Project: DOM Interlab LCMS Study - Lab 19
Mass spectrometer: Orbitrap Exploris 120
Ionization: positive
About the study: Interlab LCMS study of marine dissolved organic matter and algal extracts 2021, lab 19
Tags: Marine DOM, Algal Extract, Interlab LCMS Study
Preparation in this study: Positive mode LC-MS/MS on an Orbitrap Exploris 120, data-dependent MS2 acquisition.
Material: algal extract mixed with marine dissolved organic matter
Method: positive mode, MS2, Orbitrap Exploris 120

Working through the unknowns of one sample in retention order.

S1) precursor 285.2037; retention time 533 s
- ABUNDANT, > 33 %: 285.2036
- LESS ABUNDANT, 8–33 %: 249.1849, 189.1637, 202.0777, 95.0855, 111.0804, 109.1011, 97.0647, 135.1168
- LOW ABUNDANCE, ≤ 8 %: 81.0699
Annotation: Composition C14H30NaO4+; not identified further. Another ion of the same compound would help confirm this.
Peaks:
  m/z 285.2036 precursor
  m/z 189.1637 C14H21+ (H9NaO4 lost)
  m/z 135.1168 C10H15+ (C4H15NaO4 lost)
  m/z 111.0804 C7H11O+ (C7H19NaO3 lost)
  m/z 109.1011 C8H13+ (C6H17NaO4 lost)
  m/z 97.0647 C6H9O+ (C8H21NaO3 lost)
  m/z 95.0855 C7H11+ (C7H19NaO4 lost)
  m/z 81.0699 C6H9+

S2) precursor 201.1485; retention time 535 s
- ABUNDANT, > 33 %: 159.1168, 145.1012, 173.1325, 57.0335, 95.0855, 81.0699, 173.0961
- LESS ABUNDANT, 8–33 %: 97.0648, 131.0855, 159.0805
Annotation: C11H21O3+; most likely C11H20O3 as [M+H]+. No structure assigned.
Peaks:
  m/z 131.0855 C10H11+ (CH10O3 lost)
  m/z 97.0648 C6H9O+ (C5H12O2 lost)
  m/z 95.0855 C7H11+ (C4H10O3 lost)
  m/z 81.0699 C6H9+ (C5H12O3 lost)
  m/z 57.0335 C3H5O+ (C8H16O2 lost)

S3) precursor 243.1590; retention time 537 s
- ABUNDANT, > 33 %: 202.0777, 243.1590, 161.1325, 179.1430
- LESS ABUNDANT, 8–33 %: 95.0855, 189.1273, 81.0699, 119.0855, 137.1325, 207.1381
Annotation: C13H23O4+; most likely C13H22O4 as [M+H]+. No structure assigned.
Peaks:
  m/z 243.1590 precursor
  m/z 207.1381 C13H19O2+ (2 H2O lost)
  m/z 189.1273 C13H17O+ (3 H2O lost)
  m/z 179.1430 C12H19O+ (CH2O2 + H2O lost)
  m/z 161.1325 C12H17+ (CH6O4 lost)
  m/z 137.1325 C10H17+ (C3H6O4 lost)
  m/z 119.0855 C9H11+ (C4H12O4 lost)
  m/z 95.0855 C7H11+ (C6H12O4 lost)
  m/z 81.0699 C6H9+ (C7H14O4 lost)

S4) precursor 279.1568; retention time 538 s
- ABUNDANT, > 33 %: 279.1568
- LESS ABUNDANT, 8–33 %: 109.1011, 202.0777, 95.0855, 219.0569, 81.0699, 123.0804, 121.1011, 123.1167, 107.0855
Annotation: C14H24NaO4+; most likely C14H24O4 as [M+Na]+. No structure assigned.
Peaks:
  m/z 279.1568 precursor
  m/z 109.1011 C8H13+ (C6H11NaO4 lost)
  m/z 107.0855 C8H11+ (C6H13NaO4 lost)
  m/z 95.0855 C7H11+ (C7H13NaO4 lost)
  m/z 81.0699 C6H9+ (C8H15NaO4 lost)

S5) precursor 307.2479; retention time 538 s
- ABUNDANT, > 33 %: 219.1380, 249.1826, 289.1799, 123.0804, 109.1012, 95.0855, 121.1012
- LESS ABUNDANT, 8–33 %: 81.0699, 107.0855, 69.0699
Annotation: C16H35O5+; most likely C16H34O5 as [M+H]+. No structure assigned. This scan alone may not settle the call.
Possible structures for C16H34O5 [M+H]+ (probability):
  CCCCCCCCOCCOCCOCCOCCO: 0.12
  other: 0.88
Peaks:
  m/z 109.1012 C8H13+ (C8H22O5 lost)
  m/z 107.0855 C8H11+
  m/z 95.0855 C7H11+
  m/z 81.0699 C6H9+
  m/z 69.0699 C5H9+

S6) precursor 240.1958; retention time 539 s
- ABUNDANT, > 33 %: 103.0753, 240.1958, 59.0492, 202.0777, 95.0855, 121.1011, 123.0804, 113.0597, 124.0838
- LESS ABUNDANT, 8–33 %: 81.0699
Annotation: Ion formula probably C14H26NO2+.
Peaks:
  m/z 240.1958 precursor
  m/z 113.0597 C6H9O2+ (C8H17N lost)
  m/z 103.0753 C5H11O2+ (C9H15N lost)
  m/z 95.0855 C7H11+ (C7H15NO2 lost)
  m/z 81.0699 C6H9+ (C8H17NO2 lost)
  m/z 59.0492 C3H7O+ (C11H19NO lost)

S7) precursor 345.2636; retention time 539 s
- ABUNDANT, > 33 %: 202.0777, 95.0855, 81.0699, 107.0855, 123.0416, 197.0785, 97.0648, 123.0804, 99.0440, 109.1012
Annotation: C19H37O5+; most likely C19H36O5 as [M+H]+. No structure assigned.
Peaks:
  m/z 109.1012 C8H13+
  m/z 107.0855 C8H11+
  m/z 99.0440 C5H7O2+
  m/z 97.0648 C6H9O+
  m/z 95.0855 C7H11+
  m/z 81.0699 C6H9+

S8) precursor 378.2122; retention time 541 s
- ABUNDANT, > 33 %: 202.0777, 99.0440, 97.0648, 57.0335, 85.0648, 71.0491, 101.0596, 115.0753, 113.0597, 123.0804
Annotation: C17H32NO8+; most likely C17H28O8 as [M+NH4]+. No structure assigned.
Possible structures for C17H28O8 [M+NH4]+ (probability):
  C(OCC(COCC1CO1)(COCC1CO1)COCC1CO1)C1CO1: 0.12
  other: 0.88
Peaks:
  m/z 115.0753 C6H11O2+
  m/z 113.0597 C6H9O2+
  m/z 101.0596 C5H9O2+
  m/z 99.0440 C5H7O2+
  m/z 97.0648 C6H9O+
  m/z 85.0648 C5H9O+
  m/z 71.0491 C4H7O+
  m/z 57.0335 C3H5O+

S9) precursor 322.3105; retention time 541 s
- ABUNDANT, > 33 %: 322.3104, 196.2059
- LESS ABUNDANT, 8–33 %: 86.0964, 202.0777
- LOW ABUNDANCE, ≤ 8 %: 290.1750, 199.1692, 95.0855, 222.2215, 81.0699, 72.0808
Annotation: Ion formula probably C21H40NO+. Another ion of the same compound would help confirm this.
Peaks:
  m/z 322.3104 precursor
  m/z 222.2215 C15H28N+ (C6H12O lost)
  m/z 196.2059 C13H26N+ (C8H14O lost)
  m/z 95.0855 C7H11+
  m/z 86.0964 C5H12N+
  m/z 81.0699 C6H9+
  m/z 72.0808 C4H10N+

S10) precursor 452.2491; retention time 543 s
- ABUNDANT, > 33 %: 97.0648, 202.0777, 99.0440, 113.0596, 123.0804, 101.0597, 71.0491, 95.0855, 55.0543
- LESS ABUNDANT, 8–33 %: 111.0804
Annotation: Fragments with one fitting formula: 113.0596 C6H9O2+, 111.0804 C7H11O+, 101.0597 C5H9O2+, 99.0440 C5H7O2+, 97.0648 C6H9O+, 95.0855 C7H11+, 71.0491 C4H7O+, 55.0543 C4H7+.

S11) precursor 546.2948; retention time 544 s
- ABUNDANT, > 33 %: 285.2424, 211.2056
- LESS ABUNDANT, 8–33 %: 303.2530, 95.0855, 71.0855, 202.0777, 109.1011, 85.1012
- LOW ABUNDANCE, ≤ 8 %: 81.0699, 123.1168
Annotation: A weak lead: SQMG 14:0, C23H44O11S, [M+NH4]+.
Peaks:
  m/z 303.2530 C17H35O4+
  m/z 285.2424 C17H33O3+
  m/z 211.2056 C14H27O+
  m/z 109.1011 C8H13+
  m/z 95.0855 C7H11+
  m/z 85.1012 C6H13+
  m/z 81.0699 C6H9+
  m/z 71.0855 C5H11+

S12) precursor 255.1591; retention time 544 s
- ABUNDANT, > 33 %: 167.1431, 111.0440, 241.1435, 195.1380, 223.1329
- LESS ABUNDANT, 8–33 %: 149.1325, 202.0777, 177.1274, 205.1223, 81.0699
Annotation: C14H23O4+; most likely C14H22O4 as [M+H]+. No structure assigned.
Peaks:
  m/z 241.1435 C13H21O4+ (CH2 lost)
  m/z 223.1329 C13H19O3+ (CH4O lost)
  m/z 205.1223 C13H17O2+ (CH6O2 lost)
  m/z 195.1380 C12H19O2+ (C2H4O2 lost)
  m/z 177.1274 C12H17O+ (C2H6O3 lost)
  m/z 167.1431 C11H19O+ (C3H4O3 lost)
  m/z 149.1325 C11H17+ (C3H6O4 lost)
  m/z 111.0440 C6H7O2+ (C8H16O2 lost)
  m/z 81.0699 C6H9+ (C8H14O4 lost)

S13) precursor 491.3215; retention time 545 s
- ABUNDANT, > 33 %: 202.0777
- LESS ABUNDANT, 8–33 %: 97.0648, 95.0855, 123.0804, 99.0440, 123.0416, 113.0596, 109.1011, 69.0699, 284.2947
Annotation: Ion formula probably C26H43N4O5+. This spectrum alone may not be enough to confirm it.
Peaks:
  m/z 284.2947 C18H38NO+
  m/z 113.0596 C6H9O2+
  m/z 109.1011 C8H13+
  m/z 99.0440 C5H7O2+
  m/z 97.0648 C6H9O+
  m/z 95.0855 C7H11+
  m/z 69.0699 C5H9+

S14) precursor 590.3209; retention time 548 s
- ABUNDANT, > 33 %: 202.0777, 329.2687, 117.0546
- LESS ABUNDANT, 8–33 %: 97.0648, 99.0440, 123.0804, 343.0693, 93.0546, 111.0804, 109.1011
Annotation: C25H52NO12S+; most likely C25H48O12S as [M+NH4]+. No structure assigned.
Peaks:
  m/z 329.2687 C19H37O4+
  m/z 117.0546 C5H9O3+
  m/z 111.0804 C7H11O+
  m/z 109.1011 C8H13+
  m/z 99.0440 C5H7O2+
  m/z 97.0648 C6H9O+
  m/z 93.0546 C3H9O3+

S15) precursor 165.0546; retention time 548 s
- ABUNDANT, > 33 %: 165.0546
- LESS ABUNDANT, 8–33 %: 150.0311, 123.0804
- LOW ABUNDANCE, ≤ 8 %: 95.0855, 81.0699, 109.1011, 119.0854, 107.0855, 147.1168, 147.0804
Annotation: Composition C9H9O3+; not identified further.

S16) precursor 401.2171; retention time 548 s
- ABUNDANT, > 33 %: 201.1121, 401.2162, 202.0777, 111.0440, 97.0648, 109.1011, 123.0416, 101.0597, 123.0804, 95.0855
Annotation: Ion formula probably C20H33O8+.
Peaks:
  m/z 401.2162 precursor
  m/z 201.1121 C10H17O4+
  m/z 111.0440 C6H7O2+
  m/z 109.1011 C8H13+
  m/z 101.0597 C5H9O2+
  m/z 97.0648 C6H9O+
  m/z 95.0855 C7H11+

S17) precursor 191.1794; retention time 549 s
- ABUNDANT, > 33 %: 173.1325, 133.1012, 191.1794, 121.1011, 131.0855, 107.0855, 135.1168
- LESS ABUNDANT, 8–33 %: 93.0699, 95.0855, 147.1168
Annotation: Composition C14H23+; not identified further.
Peaks:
  m/z 191.1794 precursor
  m/z 147.1168 C11H15+ (C3H8 lost)
  m/z 135.1168 C10H15+ (C4H8 lost)
  m/z 133.1012 C10H13+ (C4H10 lost)
  m/z 107.0855 C8H11+ (C6H12 lost)
  m/z 95.0855 C7H11+ (C7H12 lost)
  m/z 93.0699 C7H9+ (C7H14 lost)

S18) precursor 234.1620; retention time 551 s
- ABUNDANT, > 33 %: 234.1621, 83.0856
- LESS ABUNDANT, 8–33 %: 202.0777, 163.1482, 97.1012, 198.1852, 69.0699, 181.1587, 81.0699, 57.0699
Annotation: Tentatively 12-chlorododecanamide, NC(=O)CCCCCCCCCCCCl or a related isomer (C12H24ClNO, [M+H]+). This scan alone may not settle the call.
Possible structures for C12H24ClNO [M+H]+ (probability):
  12-chlorododecanamide, NC(=O)CCCCCCCCCCCCl: 0.62
  other: 0.38
Peaks:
  m/z 234.1621 precursor
  m/z 198.1852 C12H24NO+ (HCl lost)
  m/z 97.1012 C7H13+ (C5H12ClNO lost)
  m/z 83.0856 C6H11+ (C6H14ClNO lost)
  m/z 81.0699 C6H9+ (C6H16ClNO lost)
  m/z 69.0699 C5H9+ (C7H16ClNO lost)
  m/z 57.0699 C4H9+ (C8H16ClNO lost)

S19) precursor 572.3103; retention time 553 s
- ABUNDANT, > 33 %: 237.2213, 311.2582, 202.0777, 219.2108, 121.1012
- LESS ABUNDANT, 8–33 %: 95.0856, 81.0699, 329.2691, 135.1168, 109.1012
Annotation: Probably SQMG 16:1, C25H46O11S, as [M+NH4]+.
Peaks:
  m/z 329.2691 C19H37O4+
  m/z 311.2582 C19H35O3+
  m/z 237.2213 C16H29O+
  m/z 219.2108 C16H27+
  m/z 135.1168 C10H15+
  m/z 109.1012 C8H13+
  m/z 95.0856 C7H11+
  m/z 81.0699 C6H9+

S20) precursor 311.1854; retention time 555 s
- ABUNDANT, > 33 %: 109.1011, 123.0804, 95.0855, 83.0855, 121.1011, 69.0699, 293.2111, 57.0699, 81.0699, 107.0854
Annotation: Ion formula probably C17H27O5+. This scan alone may not settle the call.
Peaks:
  m/z 109.1011 C8H13+
  m/z 107.0854 C8H11+
  m/z 95.0855 C7H11+
  m/z 83.0855 C6H11+
  m/z 81.0699 C6H9+
  m/z 69.0699 C5H9+
  m/z 57.0699 C4H9+

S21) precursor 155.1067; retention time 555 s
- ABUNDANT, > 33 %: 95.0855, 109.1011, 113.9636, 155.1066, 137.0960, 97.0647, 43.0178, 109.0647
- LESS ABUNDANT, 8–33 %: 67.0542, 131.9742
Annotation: C9H15O2+; most likely C9H14O2 as [M+H]+. No structure assigned.
Peaks:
  m/z 155.1066 precursor
  m/z 109.1011 C8H13+ (CH2O2 lost)
  m/z 109.0647 C7H9O+ (C2H6O lost)
  m/z 97.0647 C6H9O+ (C3H6O lost)
  m/z 95.0855 C7H11+ (C2H4O2 lost)
  m/z 67.0542 C5H7+ (C4H8O2 lost)
  m/z 43.0178 C2H3O+ (C7H12O lost)

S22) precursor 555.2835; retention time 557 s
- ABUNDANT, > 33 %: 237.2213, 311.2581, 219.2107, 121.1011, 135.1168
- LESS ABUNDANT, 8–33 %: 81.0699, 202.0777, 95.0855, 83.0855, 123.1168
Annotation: C25H47O11S+; most likely C25H46O11S as [M+H]+. No structure assigned. Class: Glycerolipids.
Peaks:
  m/z 311.2581 C19H35O3+
  m/z 237.2213 C16H29O+
  m/z 219.2107 C16H27+
  m/z 135.1168 C10H15+
  m/z 95.0855 C7H11+
  m/z 83.0855 C6H11+
  m/z 81.0699 C6H9+

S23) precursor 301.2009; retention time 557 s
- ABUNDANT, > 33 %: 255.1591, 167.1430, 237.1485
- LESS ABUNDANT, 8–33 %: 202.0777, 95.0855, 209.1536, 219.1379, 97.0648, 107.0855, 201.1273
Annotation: C16H29O5+; most likely C16H28O5 as [M+H]+. No structure assigned.
Peaks:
  m/z 255.1591 C14H23O4+ (C2H6O lost)
  m/z 237.1485 C14H21O3+ (C2H8O2 lost)
  m/z 219.1379 C14H19O2+ (C2H10O3 lost)
  m/z 209.1536 C13H21O2+ (C3H8O3 lost)
  m/z 201.1273 C14H17O+ (C2H12O4 lost)
  m/z 167.1430 C11H19O+ (C5H10O4 lost)
  m/z 107.0855 C8H11+ (C8H18O5 lost)
  m/z 97.0648 C6H9O+
  m/z 95.0855 C7H11+

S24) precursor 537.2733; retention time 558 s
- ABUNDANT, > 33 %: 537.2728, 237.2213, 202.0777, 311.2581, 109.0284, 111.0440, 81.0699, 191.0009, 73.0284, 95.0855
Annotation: Ion formula probably C25H45O10S+. Another ion of the same compound would help confirm this.
Peaks:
  m/z 537.2728 precursor
  m/z 311.2581 C19H35O3+
  m/z 237.2213 C16H29O+
  m/z 191.0009 C6H7O5S+
  m/z 111.0440 C6H7O2+
  m/z 109.0284 C6H5O2+
  m/z 95.0855 C7H11+
  m/z 81.0699 C6H9+
  m/z 73.0284 C3H5O2+

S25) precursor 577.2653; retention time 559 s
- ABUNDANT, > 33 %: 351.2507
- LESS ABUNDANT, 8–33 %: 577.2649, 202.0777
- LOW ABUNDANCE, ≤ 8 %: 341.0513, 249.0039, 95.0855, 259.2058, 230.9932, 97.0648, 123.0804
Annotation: C25H46NaO11S+; most likely C25H46O11S as [M+Na]+. No structure assigned.
Peaks:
  m/z 577.2649 precursor
  m/z 351.2507 C19H36NaO4+
  m/z 341.0513 C9H18NaO10S+
  m/z 259.2058 C18H27O+
  m/z 95.0855 C7H11+

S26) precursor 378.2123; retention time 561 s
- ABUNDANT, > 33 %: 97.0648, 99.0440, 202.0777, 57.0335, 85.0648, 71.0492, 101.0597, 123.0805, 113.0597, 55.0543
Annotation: C17H32NO8+; most likely C17H28O8 as [M+NH4]+. No structure assigned.
Possible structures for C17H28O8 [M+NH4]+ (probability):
  C(OCC(COCC1CO1)(COCC1CO1)COCC1CO1)C1CO1: 0.12
  other: 0.88
Peaks:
  m/z 113.0597 C6H9O2+
  m/z 101.0597 C5H9O2+
  m/z 99.0440 C5H7O2+
  m/z 97.0648 C6H9O+
  m/z 85.0648 C5H9O+
  m/z 71.0492 C4H7O+
  m/z 57.0335 C3H5O+
  m/z 55.0543 C4H7+

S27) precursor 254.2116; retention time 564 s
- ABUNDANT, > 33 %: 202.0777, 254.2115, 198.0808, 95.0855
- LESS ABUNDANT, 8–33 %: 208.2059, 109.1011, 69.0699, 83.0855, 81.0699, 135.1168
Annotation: Ion formula probably C15H28NO2+.
Peaks:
  m/z 254.2115 precursor
  m/z 208.2059 C14H26N+ (CH2O2 lost)
  m/z 135.1168 C10H15+ (C5H13NO2 lost)
  m/z 109.1011 C8H13+ (C7H15NO2 lost)
  m/z 95.0855 C7H11+ (C8H17NO2 lost)
  m/z 83.0855 C6H11+ (C9H17NO2 lost)
  m/z 81.0699 C6H9+ (C9H19NO2 lost)
  m/z 69.0699 C5H9+ (C10H19NO2 lost)

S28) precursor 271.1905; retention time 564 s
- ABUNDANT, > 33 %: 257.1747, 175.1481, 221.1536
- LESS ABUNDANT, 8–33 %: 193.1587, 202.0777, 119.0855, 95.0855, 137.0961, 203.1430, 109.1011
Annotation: A weak lead: FA 14:2;O2 methyl ester, C15H26O4, [M+H]+.
Peaks:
  m/z 257.1747 C14H25O4+ (CH2 lost)
  m/z 221.1536 C14H21O2+ (CH6O2 lost)
  m/z 203.1430 C14H19O+ (CH8O3 lost)
  m/z 193.1587 C13H21O+ (C2H6O3 lost)
  m/z 175.1481 C13H19+ (C2H8O4 lost)
  m/z 119.0855 C9H11+ (C6H16O4 lost)
  m/z 109.1011 C8H13+ (C7H14O4 lost)
  m/z 95.0855 C7H11+ (C8H16O4 lost)

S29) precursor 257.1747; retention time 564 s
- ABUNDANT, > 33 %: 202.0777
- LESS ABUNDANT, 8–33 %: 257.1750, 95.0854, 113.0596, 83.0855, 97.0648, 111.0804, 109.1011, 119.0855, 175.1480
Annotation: C14H25O4+; most likely C14H24O4 as [M+H]+. No structure assigned.
Peaks:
  m/z 257.1750 precursor
  m/z 175.1480 C13H19+ (CH6O4 lost)
  m/z 119.0855 C9H11+ (C5H14O4 lost)
  m/z 113.0596 C6H9O2+ (C8H16O2 lost)
  m/z 111.0804 C7H11O+ (C7H14O3 lost)
  m/z 109.1011 C8H13+ (C6H12O4 lost)
  m/z 97.0648 C6H9O+ (C8H16O3 lost)
  m/z 95.0854 C7H11+ (C7H14O4 lost)
  m/z 83.0855 C6H11+ (C8H14O4 lost)

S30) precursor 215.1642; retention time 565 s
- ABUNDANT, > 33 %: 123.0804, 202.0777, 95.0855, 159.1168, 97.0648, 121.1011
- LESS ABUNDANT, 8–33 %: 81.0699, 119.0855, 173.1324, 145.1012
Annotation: C12H23O3+; most likely C12H22O3 as [M+H]+. No structure assigned.
Peaks:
  m/z 145.1012 C11H13+ (CH10O3 lost)
  m/z 119.0855 C9H11+ (C3H12O3 lost)
  m/z 97.0648 C6H9O+ (C6H14O2 lost)
  m/z 95.0855 C7H11+ (C5H12O3 lost)
  m/z 81.0699 C6H9+ (C6H14O3 lost)

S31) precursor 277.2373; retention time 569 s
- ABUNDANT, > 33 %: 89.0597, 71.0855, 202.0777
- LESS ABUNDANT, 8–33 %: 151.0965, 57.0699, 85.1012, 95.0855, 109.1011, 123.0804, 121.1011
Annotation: [M+H]+ of C15H32O4; best candidate, uncertain: 2-[2-(2-nonoxyethoxy)ethoxy]ethanol, CCCCCCCCCOCCOCCOCCO.
Possible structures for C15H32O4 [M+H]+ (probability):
  2-[2-(2-nonoxyethoxy)ethoxy]ethanol, CCCCCCCCCOCCOCCOCCO: 0.55
  other: 0.45
Peaks:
  m/z 151.0965 C6H15O4+ (C9H18 lost)
  m/z 109.1011 C8H13+ (C7H20O4 lost)
  m/z 95.0855 C7H11+ (C8H22O4 lost)
  m/z 85.1012 C6H13+ (C9H20O4 lost)
  m/z 71.0855 C5H11+
  m/z 57.0699 C4H9+

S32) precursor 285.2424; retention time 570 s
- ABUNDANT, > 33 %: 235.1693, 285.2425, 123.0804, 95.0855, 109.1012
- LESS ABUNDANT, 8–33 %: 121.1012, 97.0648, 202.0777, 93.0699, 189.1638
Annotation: Ion formula probably C17H33O3+.
Peaks:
  m/z 285.2425 precursor
  m/z 189.1638 C14H21+ (C3H12O3 lost)
  m/z 109.1012 C8H13+ (C9H20O3 lost)
  m/z 97.0648 C6H9O+ (C11H24O2 lost)
  m/z 95.0855 C7H11+ (C10H22O3 lost)
  m/z 93.0699 C7H9+ (C10H24O3 lost)

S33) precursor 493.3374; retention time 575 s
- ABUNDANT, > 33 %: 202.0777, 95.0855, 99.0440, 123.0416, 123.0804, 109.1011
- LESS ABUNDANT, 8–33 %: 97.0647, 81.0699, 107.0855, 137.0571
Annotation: Fragments with one fitting formula: 109.1011 C8H13+, 107.0855 C8H11+, 99.0440 C5H7O2+, 97.0647 C6H9O+, 95.0855 C7H11+, 81.0699 C6H9+.

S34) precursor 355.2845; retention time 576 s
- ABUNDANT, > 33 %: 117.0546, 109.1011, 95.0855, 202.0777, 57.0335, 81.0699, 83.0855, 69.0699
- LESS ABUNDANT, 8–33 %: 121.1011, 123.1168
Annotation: C21H39O4+; most likely C21H38O4 as [M+H]+. No structure assigned.
Peaks:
  m/z 117.0546 C5H9O3+
  m/z 109.1011 C8H13+
  m/z 95.0855 C7H11+
  m/z 83.0855 C6H11+
  m/z 81.0699 C6H9+
  m/z 69.0699 C5H9+
  m/z 57.0335 C3H5O+
